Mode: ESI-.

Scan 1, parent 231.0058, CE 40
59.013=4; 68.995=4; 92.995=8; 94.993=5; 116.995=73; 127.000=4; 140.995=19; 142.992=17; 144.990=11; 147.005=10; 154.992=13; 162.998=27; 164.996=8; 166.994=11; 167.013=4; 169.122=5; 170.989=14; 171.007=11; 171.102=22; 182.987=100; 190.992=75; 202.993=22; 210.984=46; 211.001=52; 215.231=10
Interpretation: No confident formula. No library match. The spectrum may be mixed. RT 5.8 min.

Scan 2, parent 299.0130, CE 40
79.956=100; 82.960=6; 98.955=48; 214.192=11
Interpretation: Likely inorganic or metal-containing ion. The spectrum may be mixed. RT 5.9 min.

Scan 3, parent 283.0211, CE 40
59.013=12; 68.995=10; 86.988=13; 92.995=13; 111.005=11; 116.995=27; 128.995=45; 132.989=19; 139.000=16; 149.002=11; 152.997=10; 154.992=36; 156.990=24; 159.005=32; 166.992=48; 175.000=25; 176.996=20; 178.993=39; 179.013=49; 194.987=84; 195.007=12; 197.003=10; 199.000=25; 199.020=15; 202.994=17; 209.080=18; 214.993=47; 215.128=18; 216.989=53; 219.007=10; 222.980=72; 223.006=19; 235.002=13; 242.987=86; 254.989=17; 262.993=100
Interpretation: Tentative composition C8H6F7O3-. The spectrum may be mixed. RT 5.7 min.
Peak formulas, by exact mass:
  59.013 C2H3O2-
  68.995 CF3-
  86.988 C3FO2-
  92.995 C3F3-
  116.995 C5F3-
  132.989 C5F3O-
  139.000 C4H2F3O2-
  156.990 C4HF4O2-
  159.005 C4H3F4O2-
  179.013 C4H4F5O2-
  194.987 C4HF6O2-
  195.007 C4H4F5O3-
  197.003 C4H3F6O2-
  199.000 C6H3F4O3-
  219.007 C6H4F5O3-
  242.987 C5H2F7O3-
  254.989 C6H2F7O3-

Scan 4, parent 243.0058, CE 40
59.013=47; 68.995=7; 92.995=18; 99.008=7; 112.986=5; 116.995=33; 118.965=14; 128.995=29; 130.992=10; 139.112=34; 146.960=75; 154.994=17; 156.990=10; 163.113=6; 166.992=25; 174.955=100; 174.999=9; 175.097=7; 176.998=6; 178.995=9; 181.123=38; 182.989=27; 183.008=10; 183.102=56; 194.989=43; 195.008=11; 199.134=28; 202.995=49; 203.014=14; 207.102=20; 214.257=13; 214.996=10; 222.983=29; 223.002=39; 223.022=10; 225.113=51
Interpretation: No confident formula. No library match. The spectrum may be mixed. RT 5.8 min.

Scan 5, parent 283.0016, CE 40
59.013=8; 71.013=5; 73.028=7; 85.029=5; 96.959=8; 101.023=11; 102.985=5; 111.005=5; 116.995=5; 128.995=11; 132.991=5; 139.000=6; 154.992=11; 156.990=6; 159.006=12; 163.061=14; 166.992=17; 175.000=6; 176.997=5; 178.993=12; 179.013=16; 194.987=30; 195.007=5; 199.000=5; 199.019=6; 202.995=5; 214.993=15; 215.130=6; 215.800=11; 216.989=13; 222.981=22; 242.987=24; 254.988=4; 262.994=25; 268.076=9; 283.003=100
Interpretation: Neutral losses: HF to 262.994. No confident formula. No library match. The spectrum may be mixed. RT 5.7 min.

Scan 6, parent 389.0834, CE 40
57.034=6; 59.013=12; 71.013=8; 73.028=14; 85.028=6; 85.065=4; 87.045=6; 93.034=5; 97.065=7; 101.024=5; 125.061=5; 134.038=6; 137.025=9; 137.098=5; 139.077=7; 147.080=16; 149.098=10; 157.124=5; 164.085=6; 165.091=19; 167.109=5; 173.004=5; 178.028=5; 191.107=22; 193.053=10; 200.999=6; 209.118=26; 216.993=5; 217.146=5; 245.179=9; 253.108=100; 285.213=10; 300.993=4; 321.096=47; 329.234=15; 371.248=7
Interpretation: No confident formula. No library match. The spectrum may be mixed. RT 5.6 min.

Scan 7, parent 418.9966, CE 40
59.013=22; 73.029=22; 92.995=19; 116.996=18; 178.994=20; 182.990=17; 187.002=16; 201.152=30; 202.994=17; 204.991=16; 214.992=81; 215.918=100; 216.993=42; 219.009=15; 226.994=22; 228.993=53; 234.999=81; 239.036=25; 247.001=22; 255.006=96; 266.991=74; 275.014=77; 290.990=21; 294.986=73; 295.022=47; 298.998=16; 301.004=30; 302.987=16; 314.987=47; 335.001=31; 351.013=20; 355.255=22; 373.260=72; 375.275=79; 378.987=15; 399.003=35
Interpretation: Likely metal adduct ion. The spectrum may be mixed. RT 6.0 min.

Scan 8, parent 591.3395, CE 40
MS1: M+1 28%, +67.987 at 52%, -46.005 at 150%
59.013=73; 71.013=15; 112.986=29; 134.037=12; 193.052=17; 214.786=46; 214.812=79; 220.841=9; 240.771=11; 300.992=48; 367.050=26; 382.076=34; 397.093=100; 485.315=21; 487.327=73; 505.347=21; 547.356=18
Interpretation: Tentative composition C29H51O12-. A better scan would help confirm this. Much of the strong signal is not assigned to this ion. RT 6.1 min.

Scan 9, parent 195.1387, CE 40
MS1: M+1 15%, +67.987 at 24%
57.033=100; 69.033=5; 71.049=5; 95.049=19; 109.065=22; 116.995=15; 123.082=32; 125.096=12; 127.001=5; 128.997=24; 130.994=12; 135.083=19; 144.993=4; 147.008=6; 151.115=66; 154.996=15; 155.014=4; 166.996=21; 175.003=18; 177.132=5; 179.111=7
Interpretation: No confident formula. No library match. RT 5.8 min.

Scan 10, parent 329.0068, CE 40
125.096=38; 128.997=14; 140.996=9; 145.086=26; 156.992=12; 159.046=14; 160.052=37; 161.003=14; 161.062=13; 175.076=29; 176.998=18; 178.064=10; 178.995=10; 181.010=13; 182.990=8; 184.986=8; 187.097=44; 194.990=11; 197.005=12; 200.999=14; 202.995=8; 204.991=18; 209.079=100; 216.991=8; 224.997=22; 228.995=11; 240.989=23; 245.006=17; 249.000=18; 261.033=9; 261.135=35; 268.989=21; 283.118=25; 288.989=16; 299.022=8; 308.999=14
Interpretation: No confident formula. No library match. The spectrum may be mixed. RT 5.7 min.

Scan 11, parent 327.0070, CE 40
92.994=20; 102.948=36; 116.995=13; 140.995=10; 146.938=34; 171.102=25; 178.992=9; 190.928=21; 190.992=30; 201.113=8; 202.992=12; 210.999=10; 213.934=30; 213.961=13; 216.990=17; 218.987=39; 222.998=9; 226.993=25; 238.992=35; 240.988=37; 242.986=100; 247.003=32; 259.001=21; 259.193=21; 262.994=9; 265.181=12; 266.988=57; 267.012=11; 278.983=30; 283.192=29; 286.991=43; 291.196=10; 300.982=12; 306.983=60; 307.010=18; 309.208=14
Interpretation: No confident formula. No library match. The spectrum may be mixed. RT 6.1 min.

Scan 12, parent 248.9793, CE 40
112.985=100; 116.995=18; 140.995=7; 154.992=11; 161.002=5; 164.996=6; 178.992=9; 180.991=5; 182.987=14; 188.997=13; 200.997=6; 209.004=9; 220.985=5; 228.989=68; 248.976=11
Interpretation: Tentative composition C7F7O2-. The spectrum may be mixed. RT 5.9 min.
Peak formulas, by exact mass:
  112.985 C2F3O2-
  116.995 C5F3-
  154.992 C5F5-
  182.987 C6F5O-
  248.976 C7F7O2- precursor

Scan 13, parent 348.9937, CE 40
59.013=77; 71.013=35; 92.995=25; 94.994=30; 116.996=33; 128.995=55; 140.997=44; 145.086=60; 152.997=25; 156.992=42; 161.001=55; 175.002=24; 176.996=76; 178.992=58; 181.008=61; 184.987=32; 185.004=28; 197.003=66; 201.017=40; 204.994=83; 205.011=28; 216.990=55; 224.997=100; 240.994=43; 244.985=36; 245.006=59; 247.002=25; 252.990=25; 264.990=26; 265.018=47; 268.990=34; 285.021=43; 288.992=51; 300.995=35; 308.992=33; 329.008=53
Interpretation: No confident formula. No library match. The spectrum may be mixed. RT 5.7 min.

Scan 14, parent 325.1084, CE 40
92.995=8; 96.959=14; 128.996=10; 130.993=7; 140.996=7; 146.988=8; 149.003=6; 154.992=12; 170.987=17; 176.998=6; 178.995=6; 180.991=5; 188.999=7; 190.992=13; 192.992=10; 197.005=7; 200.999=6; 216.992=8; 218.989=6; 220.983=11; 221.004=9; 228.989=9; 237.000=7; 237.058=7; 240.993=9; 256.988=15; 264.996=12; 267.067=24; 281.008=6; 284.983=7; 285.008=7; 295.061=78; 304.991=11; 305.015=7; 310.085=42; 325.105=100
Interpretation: Ion C19H17O5-, likely [M-H]- of C19H18O5; structure open. The spectrum may be mixed. RT 5.8 min.

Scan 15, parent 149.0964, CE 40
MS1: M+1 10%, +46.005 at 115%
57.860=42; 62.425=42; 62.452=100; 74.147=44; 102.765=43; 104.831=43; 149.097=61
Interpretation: Ion formula C10H13O-; adduct and structure open. May be an in-source fragment. Much of the strong signal is not assigned to this ion. RT 5.8 min.

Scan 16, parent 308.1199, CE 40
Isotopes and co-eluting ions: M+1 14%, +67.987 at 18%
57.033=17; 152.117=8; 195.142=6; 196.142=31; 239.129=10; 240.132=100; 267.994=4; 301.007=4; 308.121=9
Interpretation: No confident formula. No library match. RT 5.8 min.

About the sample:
Organism: Triticum aestivum
Acquired on: Thermo Q Exactive HF-X Orbitrap
Study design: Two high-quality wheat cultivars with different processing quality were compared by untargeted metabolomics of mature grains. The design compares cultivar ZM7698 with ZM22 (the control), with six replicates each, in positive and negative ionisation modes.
Method: negative polarity, C18
Strain: Zhengmai 7698
Material: grain
Extract: 80% methanol
Run details: chromatography: Reversed phase; Thermo Hypersil GOLD C18 (100 x 2.1mm, 1.9um)
Study: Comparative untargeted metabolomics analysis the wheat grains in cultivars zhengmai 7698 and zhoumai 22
